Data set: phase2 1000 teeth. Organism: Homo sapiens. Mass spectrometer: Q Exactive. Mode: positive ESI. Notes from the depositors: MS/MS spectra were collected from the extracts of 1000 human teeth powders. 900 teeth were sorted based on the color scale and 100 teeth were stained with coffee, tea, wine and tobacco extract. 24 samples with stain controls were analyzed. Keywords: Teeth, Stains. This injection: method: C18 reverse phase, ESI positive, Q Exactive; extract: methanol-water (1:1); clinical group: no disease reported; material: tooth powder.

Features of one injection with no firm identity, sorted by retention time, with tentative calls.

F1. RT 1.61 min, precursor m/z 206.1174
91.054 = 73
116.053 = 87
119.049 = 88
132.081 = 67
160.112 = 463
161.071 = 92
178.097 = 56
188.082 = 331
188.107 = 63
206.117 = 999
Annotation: Best ion formula, uncertain: C12H16NO2+. Confidence 0.79.
Structure candidates for C12H15NO2 [M+H]+, most likely first: Normeperidinicacid, O=C(O)C1(c2ccccc2)CCNCC1: 11%; none of these: 89%
Fragment ions: 91.054: C7H7+; 119.049: C8H7O+ loss of C4H9NO; 132.081: C9H10N+ loss of C3H6O2; 160.112: C11H14N+ loss of CH2O2; 188.107: C12H14NO+ loss of H2O; 206.117: precursor

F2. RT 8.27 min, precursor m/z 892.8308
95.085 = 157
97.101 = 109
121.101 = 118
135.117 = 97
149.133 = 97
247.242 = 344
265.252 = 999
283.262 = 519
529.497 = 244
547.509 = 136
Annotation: Best ion formula, uncertain: C56H110NO6+.
Fragment ions: 95.085: C7H11+; 97.101: C7H13+; 121.101: C9H13+; 135.117: C10H15+; 149.133: C11H17+; 247.242: C18H31+; 265.252: C18H33O+; 283.262: C18H35O2+; 547.509: C36H67O3+

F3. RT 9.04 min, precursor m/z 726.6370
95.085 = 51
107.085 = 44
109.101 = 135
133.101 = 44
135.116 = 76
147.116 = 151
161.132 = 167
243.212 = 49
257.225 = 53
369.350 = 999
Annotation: Tentatively the lipid CE 20:2;O2 (C47H80O4, [M+NH4]+). Confidence 0.82.
Fragment ions: 95.085: C7H11+; 107.085: C8H11+; 109.101: C8H13+; 133.101: C10H13+; 135.116: C10H15+; 147.116: C11H15+; 161.132: C12H17+; 257.225: C19H29+; 369.350: C27H45+

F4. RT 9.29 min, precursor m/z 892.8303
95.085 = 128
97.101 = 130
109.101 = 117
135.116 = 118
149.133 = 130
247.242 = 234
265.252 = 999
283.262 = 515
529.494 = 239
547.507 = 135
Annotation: Best ion formula, uncertain: C56H110NO6+.
Fragment ions: 95.085: C7H11+; 97.101: C7H13+; 109.101: C8H13+; 135.116: C10H15+; 149.133: C11H17+; 247.242: C18H31+; 265.252: C18H33O+; 283.262: C18H35O2+; 547.507: C36H67O3+

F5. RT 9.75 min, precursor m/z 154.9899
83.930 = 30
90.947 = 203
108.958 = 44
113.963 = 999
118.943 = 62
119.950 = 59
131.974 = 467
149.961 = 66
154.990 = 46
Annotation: Reads as inorganic or metal-containing ion. Confidence 0.80.
